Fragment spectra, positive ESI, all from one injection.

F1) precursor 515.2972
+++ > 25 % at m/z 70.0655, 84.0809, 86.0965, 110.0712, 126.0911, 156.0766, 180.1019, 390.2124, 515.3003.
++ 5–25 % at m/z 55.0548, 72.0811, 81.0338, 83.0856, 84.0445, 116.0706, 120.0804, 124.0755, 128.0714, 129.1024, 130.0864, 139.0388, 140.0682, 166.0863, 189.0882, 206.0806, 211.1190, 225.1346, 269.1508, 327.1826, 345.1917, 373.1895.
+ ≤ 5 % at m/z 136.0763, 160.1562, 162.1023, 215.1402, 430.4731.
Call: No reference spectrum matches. No confident formula. Fragments with one fitting formula: 162.1023 C9H12N3+, 160.1562 C6H18N5+, 156.0766 C6H10N3O2+, 136.0763 C8H10NO+, 130.0864 C6H12NO2+, 129.1024 C6H13N2O+, 128.0714 C6H10NO2+, 120.0804 C8H10N+, 116.0706 C5H10NO2+, 110.0712 C5H8N3+, 86.0965 C5H12N+, 84.0809 C5H10N+, 84.0445 C4H6NO+, 83.0856 C6H11+, 81.0338 C5H5O+, 72.0811 C4H10N+, 70.0655 C4H8N+, 55.0548 C4H7+. It comes off at 3.3 min.

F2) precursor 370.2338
+++ > 25 % at m/z 120.0808 [C8H10N+], 164.0706 [C9H10NO2+], 182.0812 [C9H12NO3+ (loss of C9H20N2O2)].
++ 5–25 % at m/z 69.0339 [C4H5O+], 70.0654 [C4H8N+], 83.0856 [C6H11+], 84.0809 [C5H10N+], 86.0963 [C5H12N+], 87.0442 [C4H7O2+], 89.0598, 116.0707 [C5H10NO2+], 124.0758 [C7H10NO+], 126.0914 [C7H12NO+], 130.0864 [C6H12NO2+], 133.0858, 135.0439 [C8H7O2+], 136.0753 [C8H10NO+], 152.0703 [C8H10NO2+], 166.0867 [C9H12NO2+], 177.1018 [C10H13N2O+ (loss of C8H19NO4)], 178.0499 [C9H8NO3+ (loss of C9H24N2O2)], 180.0652 [C9H10NO3+ (loss of C9H22N2O2)], 180.1017 [C10H14NO2+ (loss of C8H18N2O3)], 212.0917 [C10H14NO4+ (loss of C8H18N2O)], 214.0714 [C9H12NO5+ (loss of C9H20N2)].
+ ≤ 5 % at m/z 55.0547, 72.0810, 81.0336 [C5H5O+], 83.0490, 99.0441, 111.0439, 128.0706 [C6H10NO2+], 150.0547, 183.0840, 194.0813 [C10H12NO3+ (loss of C8H20N2O2)], 205.0978.
Call: Best ion formula, uncertain: C18H32N3O5+. Another ion of the same compound would help confirm this. (p = 0.70). It comes off at 3.2 min.

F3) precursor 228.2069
+++ > 25 % at m/z 72.0811 [C4H10N+ (loss of C8H16N2O)], 156.1383 [C9H18NO+ (loss of C3H8N2)], 163.9400, 183.1493 [C10H19N2O+ (loss of C2H7N)].
++ 5–25 % at m/z 70.0654 [C4H8N+ (loss of C8H18N2O)], 84.0808 [C5H10N+ (loss of C7H16N2O)], 126.0911 [C7H12NO+ (loss of C5H14N2)], 128.9503, 146.9618, 181.9504, 186.1121.
+ ≤ 5 % at m/z 50.0782, 50.9789, 53.9501, 55.0547 [C4H7+ (loss of C8H19N3O)], 55.9349, 56.0813, 57.0703 [C4H9+ (loss of C8H17N3O)], 67.0546 [C5H7+ (loss of C7H19N3O)], 69.0704, 81.0700 [C6H9+ (loss of C6H17N3O)], 83.0855, 85.0648 [C5H9O+ (loss of C7H17N3)], 86.0965, 91.1150, 95.0855, 105.0700, 105.9457, 109.1013 [C8H13+ (loss of C4H13N3O)], 119.9948, 123.0799, 126.0817, 130.0863, 137.1314, 147.1165.
Call: Best ion formula, uncertain: C12H26N3O+. (p = 0.58). It comes off at 3.3 min.

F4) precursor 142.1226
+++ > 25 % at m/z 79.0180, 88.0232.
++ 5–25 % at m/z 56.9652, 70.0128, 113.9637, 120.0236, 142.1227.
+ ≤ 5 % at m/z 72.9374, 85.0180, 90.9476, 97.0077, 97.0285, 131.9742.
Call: Best ion formula, uncertain: C8H16NO+. This spectrum alone may not be enough to confirm it. Much of the strong signal is not assigned to this ion. It comes off at 3.3 min.

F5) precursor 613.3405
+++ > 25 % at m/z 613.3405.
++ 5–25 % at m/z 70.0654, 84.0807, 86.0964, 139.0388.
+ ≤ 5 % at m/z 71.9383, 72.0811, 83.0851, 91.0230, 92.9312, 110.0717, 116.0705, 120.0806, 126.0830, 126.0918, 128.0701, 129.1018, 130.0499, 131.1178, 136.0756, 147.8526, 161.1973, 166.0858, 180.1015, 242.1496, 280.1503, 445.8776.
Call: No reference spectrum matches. No confident formula. Fragments with one fitting formula: 136.0756 C8H10NO+, 130.0499 C5H8NO3+, 126.0918 C7H12NO+, 120.0806 C8H10N+, 116.0705 C5H10NO2+, 86.0964 C5H12N+, 84.0807 C5H10N+, 83.0851 C6H11+, 72.0811 C4H10N+, 70.0654 C4H8N+. It comes off at 3.1 min.

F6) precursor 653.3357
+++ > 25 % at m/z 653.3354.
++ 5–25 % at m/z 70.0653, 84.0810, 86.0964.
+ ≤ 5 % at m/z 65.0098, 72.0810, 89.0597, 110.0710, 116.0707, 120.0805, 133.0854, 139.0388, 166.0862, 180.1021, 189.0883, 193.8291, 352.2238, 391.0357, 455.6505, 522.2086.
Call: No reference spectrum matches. No confident formula. Fragments with one fitting formula: 120.0805 C8H10N+, 116.0707 C5H10NO2+, 110.0710 C5H8N3+, 89.0597 C4H9O2+, 86.0964 C5H12N+, 84.0810 C5H10N+, 72.0810 C4H10N+, 70.0653 C4H8N+. It comes off at 3.0 min.

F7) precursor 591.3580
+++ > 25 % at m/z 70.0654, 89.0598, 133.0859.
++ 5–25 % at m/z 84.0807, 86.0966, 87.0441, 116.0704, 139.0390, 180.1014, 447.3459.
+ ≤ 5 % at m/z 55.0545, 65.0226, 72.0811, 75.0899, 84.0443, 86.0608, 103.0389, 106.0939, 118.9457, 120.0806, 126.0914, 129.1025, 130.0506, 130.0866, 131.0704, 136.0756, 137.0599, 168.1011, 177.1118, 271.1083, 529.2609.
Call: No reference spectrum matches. No confident formula. Fragments with one fitting formula: 139.0390 C7H7O3+, 133.0859 C6H13O3+, 116.0704 C5H10NO2+, 89.0598 C4H9O2+, 87.0441 C4H7O2+, 86.0966 C5H12N+, 84.0807 C5H10N+, 70.0654 C4H8N+. It comes off at 3.1 min.

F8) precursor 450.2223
+++ > 25 % at m/z 72.0810 [C4H10N+], 164.0706 [C9H10NO2+], 180.1019 [C10H14NO2+], 254.0658 [C11H12NO6+ (loss of C11H20N2O)], 307.1287 [C15H19N2O5+ (loss of C7H13NO2)], 325.1393 [C15H21N2O6+ (loss of C7H11NO)].
++ 5–25 % at m/z 55.0547 [C4H7+], 70.0654 [C4H8N+], 83.0857 [C6H11+], 84.0808 [C5H10N+], 86.0966 [C5H12N+], 108.0809 [C7H10N+], 116.0705 [C5H10NO2+], 120.0809 [C8H10N+], 126.0913 [C7H12NO+], 135.1166 [C10H15+], 136.0758 [C8H10NO+], 140.0681, 162.0915 [C10H12NO+], 178.1221 [C11H16NO+], 180.1378 [C11H18NO+], 182.0814 [C9H12NO3+], 190.0501 [C10H8NO3+], 195.1490 [C11H19N2O+], 197.1639 [C11H21N2O+], 207.1118 [C11H15N2O2+], 208.0965 [C11H14NO3+], 218.0442 [C11H8NO4+], 225.1235 [C11H17N2O3+], 236.0549 [C11H10NO5+], 289.1188 [C15H17N2O4+ (loss of C7H15NO3)], 290.1011 [C15H16NO5+ (loss of C7H16N2O2)], 303.1691 [C17H23N2O3+ (loss of C5H9NO4)], 308.1102, 326.1412.
+ ≤ 5 % at m/z 122.0962.
Call: C22H32N3O7+; most likely C22H31N3O7 as [M+H]+. No structure assigned. (p = 0.77). It comes off at 3.3 min.

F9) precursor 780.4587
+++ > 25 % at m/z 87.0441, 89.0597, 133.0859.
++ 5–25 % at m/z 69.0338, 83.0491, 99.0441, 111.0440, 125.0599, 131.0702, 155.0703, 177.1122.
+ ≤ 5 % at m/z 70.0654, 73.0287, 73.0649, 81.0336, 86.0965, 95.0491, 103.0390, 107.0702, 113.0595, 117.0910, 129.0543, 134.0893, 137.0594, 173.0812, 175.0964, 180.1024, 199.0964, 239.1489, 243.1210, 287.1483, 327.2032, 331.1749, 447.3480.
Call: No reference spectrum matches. No confident formula. Fragments with one fitting formula: 155.0703 C8H11O3+, 133.0859 C6H13O3+, 125.0599 C7H9O2+, 111.0440 C6H7O2+, 99.0441 C5H7O2+, 89.0597 C4H9O2+, 87.0441 C4H7O2+, 83.0491 C5H7O+, 69.0338 C4H5O+. It comes off at 3.3 min.

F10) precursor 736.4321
+++ > 25 % at m/z 87.0441 [C4H7O2+], 89.0597 [C4H9O2+], 99.0441 [C5H7O2+], 133.0860 [C6H13O3+].
++ 5–25 % at m/z 69.0338 [C4H5O+], 83.0492 [C5H7O+], 111.0442 [C6H7O2+], 125.0601 [C7H9O2+], 131.0701 [C6H11O3+], 155.0702 [C8H11O3+], 177.1123 [C8H17O4+].
+ ≤ 5 % at m/z 70.0655, 73.0286 [C3H5O2+], 73.0650, 81.0336, 84.0808, 86.0965, 90.0634, 95.0490 [C6H7O+], 107.0699, 113.0594, 117.0911, 129.0545, 137.0595 [C8H9O2+], 151.0954, 173.0810 [C8H13O4+], 175.0967, 180.1021, 199.0967, 239.1496, 243.1221, 261.1326, 283.1739, 287.1494, 305.1572, 447.3480.
Call: C32H66NO17+; most likely C32H62O17 as [M+NH4]+. No structure assigned. (p = 0.88). It comes off at 3.2 min.
Possible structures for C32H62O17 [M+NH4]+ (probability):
  12% OCCOCCOCCOCCOCCOCCOCCOC1COC2C(OCCOCCOCCOCCOCCOCCO)COC12 (in silico)
  88% none of these

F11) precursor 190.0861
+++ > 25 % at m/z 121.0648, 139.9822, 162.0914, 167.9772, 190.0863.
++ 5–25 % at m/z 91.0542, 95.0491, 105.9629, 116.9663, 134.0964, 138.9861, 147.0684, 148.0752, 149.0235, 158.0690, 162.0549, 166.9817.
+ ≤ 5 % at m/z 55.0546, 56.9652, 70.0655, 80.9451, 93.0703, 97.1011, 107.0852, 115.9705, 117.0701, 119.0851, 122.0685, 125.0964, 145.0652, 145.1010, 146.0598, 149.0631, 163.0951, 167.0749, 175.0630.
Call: Best ion formula, uncertain: C11H12NO2+. A better scan would help confirm this. It comes off at 3.1 min.

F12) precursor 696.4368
+++ > 25 % at m/z 89.0597 [C4H9O2+], 133.0859 [C6H13O3+].
++ 5–25 % at m/z 70.0653, 87.0441 [C4H7O2+], 177.1126 [C8H17O4+], 180.1016 [C10H14NO2+].
+ ≤ 5 % at m/z 55.0548, 60.9578, 84.0807, 86.0964, 91.9668, 95.0490, 105.0696, 107.0703, 110.0711, 131.0702 [C6H11O3+], 164.0707, 166.0862, 168.1019, 182.0813, 313.1176, 373.1391, 374.1429 [C16H24NO9+], 447.3436, 448.3480, 573.1368, 650.1102.
Call: Likely HO-PEG15-OH, OCCOCCOCCOCCOCCOCCOCCOCCOCCOCCOCCOCCOCCOCCOCCO (C30H62O16, [M+NH4]+). Class: Organooxygen compounds. (p = 0.87). It comes off at 3.2 min.
Possible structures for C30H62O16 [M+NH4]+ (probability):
  87% HO-PEG15-OH, OCCOCCOCCOCCOCCOCCOCCOCCOCCOCCOCCOCCOCCOCCOCCO
  13% none of these

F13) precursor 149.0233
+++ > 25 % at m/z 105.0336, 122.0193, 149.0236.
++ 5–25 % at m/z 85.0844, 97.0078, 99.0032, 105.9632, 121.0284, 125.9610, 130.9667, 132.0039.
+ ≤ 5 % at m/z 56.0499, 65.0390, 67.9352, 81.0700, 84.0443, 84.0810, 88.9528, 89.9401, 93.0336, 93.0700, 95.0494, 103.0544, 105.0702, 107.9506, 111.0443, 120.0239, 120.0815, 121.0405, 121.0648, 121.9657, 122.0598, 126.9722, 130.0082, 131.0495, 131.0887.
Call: Best ion formula, uncertain: C8H5O3+. Possibly formed in the source. It comes off at 3.1 min.

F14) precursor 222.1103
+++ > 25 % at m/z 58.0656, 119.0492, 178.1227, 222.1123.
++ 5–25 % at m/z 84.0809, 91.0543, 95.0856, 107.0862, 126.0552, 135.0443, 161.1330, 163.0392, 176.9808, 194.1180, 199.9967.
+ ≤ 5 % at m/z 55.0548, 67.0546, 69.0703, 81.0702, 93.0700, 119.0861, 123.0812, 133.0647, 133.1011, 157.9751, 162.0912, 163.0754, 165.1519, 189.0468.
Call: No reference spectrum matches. No confident formula. Fragments with one fitting formula: 126.0552 C6H8NO2+, 123.0812 C8H11O+, 107.0862 C8H11+, 95.0856 C7H11+, 93.0700 C7H9+, 84.0809 C5H10N+, 81.0702 C6H9+, 69.0703 C5H9+, 67.0546 C5H7+, 58.0656 C3H8N+, 55.0548 C4H7+. It comes off at 3.3 min.

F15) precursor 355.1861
+++ > 25 % at m/z 194.0812 [C10H12NO3+ (loss of C7H15NO3)], 212.0919 [C10H14NO4+ (loss of C7H13NO2)].
++ 5–25 % at m/z 70.0653 [C4H8N+], 83.0856 [C6H11+], 84.0809 [C5H10N+], 86.0965 [C5H12N+], 126.0915 [C7H12NO+], 152.0706 [C8H10NO2+], 166.0863 [C9H12NO2+ (loss of C8H15NO4)], 180.1021 [C10H14NO2+ (loss of C7H13NO4)], 338.1010.
+ ≤ 5 % at m/z 55.0548, 69.0702, 72.0812, 81.0336, 81.0705, 89.0599, 100.0761, 112.0760, 116.0707, 120.0808, 124.0757, 128.0703, 130.0864, 137.0597, 138.0913, 179.1181, 195.0846, 207.1133 [C11H15N2O2+ (loss of C6H12O4)], 210.1117, 212.1264, 213.0952, 230.1028, 308.8986, 320.1504, 338.1621.
Call: C17H27N2O6+; most likely C17H26N2O6 as [M+H]+. No structure assigned. A better scan would help confirm this. (p = 0.77). It comes off at 3.1 min.

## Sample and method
Source: Homo sapiens
Acquired on: Q Exactive
Preparation in this study: Fecal samples (200 mg in 1 ml) extracted and analysed by C18 reversed-phase UHPLC on a Thermo Q Exactive in positive mode.
Run details: treatment: stored dry (no buffer); method: C18 RP UHPLC positive, Q Exactive; material: stool
Dataset: Neurogerm Core buffer-stored samples.
Tags: GNPS, Metabolomics, Stool, Feces, Buffered, Optimization
